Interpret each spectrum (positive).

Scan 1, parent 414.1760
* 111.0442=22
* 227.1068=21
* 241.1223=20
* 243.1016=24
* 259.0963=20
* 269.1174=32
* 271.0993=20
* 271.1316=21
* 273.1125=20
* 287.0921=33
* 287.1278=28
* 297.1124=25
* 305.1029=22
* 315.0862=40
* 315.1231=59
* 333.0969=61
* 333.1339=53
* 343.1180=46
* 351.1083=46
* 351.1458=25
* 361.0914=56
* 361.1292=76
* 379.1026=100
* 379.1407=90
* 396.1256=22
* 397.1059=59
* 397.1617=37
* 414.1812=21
C19H28NO9+; most likely C19H24O9 as [M+NH4]+. No structure assigned. Retention 176 s.

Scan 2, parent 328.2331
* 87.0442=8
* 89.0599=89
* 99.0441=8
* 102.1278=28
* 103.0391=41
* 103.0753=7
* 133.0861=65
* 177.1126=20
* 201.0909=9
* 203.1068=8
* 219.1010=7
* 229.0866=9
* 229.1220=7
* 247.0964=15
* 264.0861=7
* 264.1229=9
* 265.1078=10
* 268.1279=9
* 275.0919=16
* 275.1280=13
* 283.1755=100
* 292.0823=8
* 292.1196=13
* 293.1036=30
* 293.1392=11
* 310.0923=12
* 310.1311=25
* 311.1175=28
Precursor loses C2H7N to 283.1755. Composition C14H34NO7+; not identified further. Likely class: Organooxygen compounds. A better scan would help confirm this. Retention 171 s.

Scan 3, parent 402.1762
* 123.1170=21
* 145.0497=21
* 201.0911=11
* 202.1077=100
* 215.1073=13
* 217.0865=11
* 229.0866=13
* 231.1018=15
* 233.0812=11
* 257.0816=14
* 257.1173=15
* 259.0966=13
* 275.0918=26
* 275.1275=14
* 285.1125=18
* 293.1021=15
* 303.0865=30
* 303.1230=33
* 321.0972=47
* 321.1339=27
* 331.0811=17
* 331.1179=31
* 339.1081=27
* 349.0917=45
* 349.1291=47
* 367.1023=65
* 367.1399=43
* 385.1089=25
Precursor loses H2O + NH3 to 367.1399. Composition C18H28NO9+; not identified further. A better scan would help confirm this. Retention 172 s.

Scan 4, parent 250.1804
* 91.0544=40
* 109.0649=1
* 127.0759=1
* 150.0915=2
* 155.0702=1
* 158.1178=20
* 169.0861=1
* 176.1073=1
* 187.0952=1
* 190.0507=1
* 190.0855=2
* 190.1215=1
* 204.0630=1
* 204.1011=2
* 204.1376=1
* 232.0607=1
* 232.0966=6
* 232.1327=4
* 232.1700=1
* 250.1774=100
Tentative formulas, best first: C15H24NO2+, score 0.91. Top candidate: [M+H]+ of C15H23NO2. If C15H24NO2+: main product ions: 158.1178 C8H16NO2+, 91.0544 C7H7+. Retention 205 s.

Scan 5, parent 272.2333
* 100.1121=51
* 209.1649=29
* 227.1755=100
Precursor loses C2H7N to 227.1755. Fragments with one fitting formula: 100.1121 C6H14N+. Tentative formulas, best first: C14H30N3O2+, score 0.84. Top candidate: [M+H]+ of C14H29N3O2. Retention 170 s.

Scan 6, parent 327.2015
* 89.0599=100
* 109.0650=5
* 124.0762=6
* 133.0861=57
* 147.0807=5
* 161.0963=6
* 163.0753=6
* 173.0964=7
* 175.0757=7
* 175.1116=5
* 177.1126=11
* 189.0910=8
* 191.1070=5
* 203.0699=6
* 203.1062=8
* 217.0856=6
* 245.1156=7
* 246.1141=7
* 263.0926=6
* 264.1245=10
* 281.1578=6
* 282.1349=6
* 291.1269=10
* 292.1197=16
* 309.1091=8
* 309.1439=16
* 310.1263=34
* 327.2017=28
Main product ions: 177.1126 C8H17O4+, 173.0964 C12H13O+, 133.0861 C6H13O3+, 89.0599 C4H9O2+. Tentatively heptaethylene glycol, OCCOCCOCCOCCOCCOCCOCCO or a related isomer (C14H30O8, [M+H]+). Retention 187 s.
Structure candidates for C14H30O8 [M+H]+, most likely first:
- heptaethylene glycol, OCCOCCOCCOCCOCCOCCOCCO, p=13%
- none of these, p=87%

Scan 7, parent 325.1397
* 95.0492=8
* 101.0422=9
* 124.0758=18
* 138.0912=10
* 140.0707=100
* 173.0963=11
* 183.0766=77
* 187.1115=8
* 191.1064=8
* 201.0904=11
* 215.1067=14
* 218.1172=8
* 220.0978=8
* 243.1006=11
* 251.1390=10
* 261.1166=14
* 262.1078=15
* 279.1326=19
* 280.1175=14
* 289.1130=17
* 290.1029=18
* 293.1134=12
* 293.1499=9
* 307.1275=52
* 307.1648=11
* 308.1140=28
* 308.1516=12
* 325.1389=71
Precursor loses NH3 to 308.1140, CH4O to 293.1134, H2O + NH3 to 290.1029, CH3NO to 280.1175. Composition C15H21N2O6+; not identified further. A better scan would help confirm this. Retention 198 s.

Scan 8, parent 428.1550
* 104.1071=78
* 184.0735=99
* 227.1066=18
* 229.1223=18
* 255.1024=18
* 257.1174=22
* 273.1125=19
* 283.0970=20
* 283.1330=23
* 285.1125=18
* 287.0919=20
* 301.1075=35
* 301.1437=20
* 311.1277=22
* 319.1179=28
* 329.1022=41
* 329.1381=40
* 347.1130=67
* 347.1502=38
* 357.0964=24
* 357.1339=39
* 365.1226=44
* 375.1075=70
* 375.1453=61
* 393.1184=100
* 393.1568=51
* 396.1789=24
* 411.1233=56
Precursor loses H2O + NH3 to 393.1184. Fragments with one fitting formula: 104.1071 C5H14NO+. Often a marker: 104.1071 (choline); isomers are possible. Tentative formulas, best first: C19H26NO10+, score 0.39. Retention 201 s.

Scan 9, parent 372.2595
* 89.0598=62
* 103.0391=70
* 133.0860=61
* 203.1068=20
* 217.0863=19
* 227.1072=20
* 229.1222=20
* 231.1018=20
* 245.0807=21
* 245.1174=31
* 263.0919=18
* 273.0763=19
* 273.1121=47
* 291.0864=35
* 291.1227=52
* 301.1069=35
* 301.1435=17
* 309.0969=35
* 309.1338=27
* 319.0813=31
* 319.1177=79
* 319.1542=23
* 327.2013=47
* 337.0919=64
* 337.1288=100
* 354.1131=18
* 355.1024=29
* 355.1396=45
Precursor loses C2H7N to 327.2013. C16H38NO8+; most likely C16H34O8 as [M+NH4]+. No structure assigned. Much of the strong signal is not assigned to this ion. Retention 192 s.

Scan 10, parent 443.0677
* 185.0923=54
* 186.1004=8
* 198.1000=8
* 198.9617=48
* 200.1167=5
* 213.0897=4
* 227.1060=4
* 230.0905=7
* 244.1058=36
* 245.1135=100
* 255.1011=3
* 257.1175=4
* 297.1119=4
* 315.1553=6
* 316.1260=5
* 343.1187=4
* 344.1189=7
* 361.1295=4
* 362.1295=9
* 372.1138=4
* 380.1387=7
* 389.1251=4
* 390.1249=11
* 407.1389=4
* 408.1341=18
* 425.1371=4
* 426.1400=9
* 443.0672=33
Tentative formulas, best first: C18H20ClN2O7S+, score 0.32. Retention 194 s.

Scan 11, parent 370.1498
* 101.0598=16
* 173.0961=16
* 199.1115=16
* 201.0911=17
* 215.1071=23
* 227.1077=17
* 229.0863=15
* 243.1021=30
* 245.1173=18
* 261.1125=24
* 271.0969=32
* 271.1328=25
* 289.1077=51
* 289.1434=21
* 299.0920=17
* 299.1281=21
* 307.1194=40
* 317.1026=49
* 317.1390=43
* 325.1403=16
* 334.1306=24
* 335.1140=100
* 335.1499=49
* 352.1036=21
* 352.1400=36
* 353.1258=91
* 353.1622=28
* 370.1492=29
Precursor loses H2O to 352.1400, H2O + NH3 to 335.1140. Fragments: 317.1026 C17H17O6+, 289.1077 C16H17O5+. Composition C17H24NO8+; not identified further. Retention 191 s.

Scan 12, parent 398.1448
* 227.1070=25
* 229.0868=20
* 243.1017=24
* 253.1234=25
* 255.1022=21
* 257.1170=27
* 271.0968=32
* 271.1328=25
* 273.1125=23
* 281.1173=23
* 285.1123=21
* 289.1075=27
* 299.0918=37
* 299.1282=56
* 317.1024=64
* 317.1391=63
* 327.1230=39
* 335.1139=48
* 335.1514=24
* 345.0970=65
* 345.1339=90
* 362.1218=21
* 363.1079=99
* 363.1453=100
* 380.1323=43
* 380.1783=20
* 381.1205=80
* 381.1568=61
Precursor loses H2O + NH3 to 363.1079. Composition C18H24NO9+; not identified further. Retention 201 s.

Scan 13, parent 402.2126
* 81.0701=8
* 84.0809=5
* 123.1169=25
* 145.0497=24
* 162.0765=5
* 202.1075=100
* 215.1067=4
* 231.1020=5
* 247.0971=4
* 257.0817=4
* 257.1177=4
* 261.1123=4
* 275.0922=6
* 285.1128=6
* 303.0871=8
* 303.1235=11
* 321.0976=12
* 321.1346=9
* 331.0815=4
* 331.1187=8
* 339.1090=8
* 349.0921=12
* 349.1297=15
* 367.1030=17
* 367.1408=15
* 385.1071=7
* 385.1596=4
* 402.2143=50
Fragments with one fitting formula: 145.0497 C6H9O4+, 123.1169 C9H15+, 81.0701 C6H9+. Tentative formulas, best first: C19H32NO8+, score 0.22. Retention 178 s.

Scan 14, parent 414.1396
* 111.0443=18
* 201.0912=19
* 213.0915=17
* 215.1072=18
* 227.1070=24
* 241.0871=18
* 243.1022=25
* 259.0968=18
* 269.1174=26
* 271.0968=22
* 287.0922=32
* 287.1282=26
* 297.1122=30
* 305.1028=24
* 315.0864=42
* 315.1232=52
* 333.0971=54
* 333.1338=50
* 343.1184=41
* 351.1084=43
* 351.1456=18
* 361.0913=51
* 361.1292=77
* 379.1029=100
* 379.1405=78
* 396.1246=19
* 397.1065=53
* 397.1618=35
Precursor loses H2O + NH3 to 379.1029. C18H24NO10+; most likely C18H20O10 as [M+NH4]+. No structure assigned. Retention 176 s.

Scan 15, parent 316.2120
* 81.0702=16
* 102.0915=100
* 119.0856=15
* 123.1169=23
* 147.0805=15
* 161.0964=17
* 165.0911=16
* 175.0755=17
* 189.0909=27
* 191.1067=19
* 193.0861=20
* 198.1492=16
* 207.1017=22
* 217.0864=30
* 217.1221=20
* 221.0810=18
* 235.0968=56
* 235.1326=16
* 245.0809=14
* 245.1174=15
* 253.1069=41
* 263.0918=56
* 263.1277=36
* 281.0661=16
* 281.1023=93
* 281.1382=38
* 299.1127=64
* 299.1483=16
Ion formula probably C16H30NO5+. Much of the strong signal is not assigned to this ion. Retention 191 s.

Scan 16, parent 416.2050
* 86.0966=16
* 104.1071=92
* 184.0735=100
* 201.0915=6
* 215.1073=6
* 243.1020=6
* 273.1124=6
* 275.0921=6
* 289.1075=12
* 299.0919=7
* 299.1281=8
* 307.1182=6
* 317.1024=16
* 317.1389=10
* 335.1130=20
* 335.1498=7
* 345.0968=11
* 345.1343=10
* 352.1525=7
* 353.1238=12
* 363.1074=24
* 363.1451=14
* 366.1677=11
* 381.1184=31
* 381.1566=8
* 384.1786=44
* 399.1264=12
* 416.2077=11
Precursor loses CH4O to 384.1786. Ion formula probably C16H35NO9P+. Retention 186 s.

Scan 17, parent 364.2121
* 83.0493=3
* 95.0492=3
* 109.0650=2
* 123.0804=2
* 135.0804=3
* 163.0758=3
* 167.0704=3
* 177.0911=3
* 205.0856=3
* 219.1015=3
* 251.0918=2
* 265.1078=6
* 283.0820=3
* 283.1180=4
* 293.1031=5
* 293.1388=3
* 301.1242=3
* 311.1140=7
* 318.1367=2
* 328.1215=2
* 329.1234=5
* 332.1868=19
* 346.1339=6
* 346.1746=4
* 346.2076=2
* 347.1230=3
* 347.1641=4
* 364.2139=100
Precursor loses CH4O to 332.1868. C20H30NO5+; most likely C20H29NO5 as [M+H]+. No structure assigned. Retention 202 s.

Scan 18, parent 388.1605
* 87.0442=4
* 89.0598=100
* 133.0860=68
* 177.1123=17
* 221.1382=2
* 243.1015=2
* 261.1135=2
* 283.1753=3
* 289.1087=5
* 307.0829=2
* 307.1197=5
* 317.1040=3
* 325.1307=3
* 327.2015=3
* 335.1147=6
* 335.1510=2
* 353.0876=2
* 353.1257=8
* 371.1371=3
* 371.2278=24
C17H26NO9+; most likely C17H22O9 as [M+NH4]+. No structure assigned. Retention 193 s.

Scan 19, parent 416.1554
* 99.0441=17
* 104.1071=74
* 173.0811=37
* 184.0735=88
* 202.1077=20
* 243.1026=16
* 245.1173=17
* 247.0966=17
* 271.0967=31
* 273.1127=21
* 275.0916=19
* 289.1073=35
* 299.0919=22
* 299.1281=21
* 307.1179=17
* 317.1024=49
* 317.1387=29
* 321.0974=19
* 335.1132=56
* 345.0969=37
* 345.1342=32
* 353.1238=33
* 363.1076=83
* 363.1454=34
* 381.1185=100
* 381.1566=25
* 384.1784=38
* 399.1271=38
Precursor loses H2O + NH3 to 381.1185. Fragments with one fitting formula: 173.0811 C8H13O4+, 104.1071 C5H14NO+, 99.0441 C5H7O2+. Often a marker: 104.1071 (choline); isomers are possible. Tentative formulas, best first: C18H26NO10+, score 0.83. Retention 177 s.

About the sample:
Source given for the study: Ocean Environmental Samples
Instrument: Q Exactive
Method: Q Exactive
Setting: ocean, CCE P2107 cruise
Data set: 220420 CCEP2107JA EnvMetabOrbi
Repository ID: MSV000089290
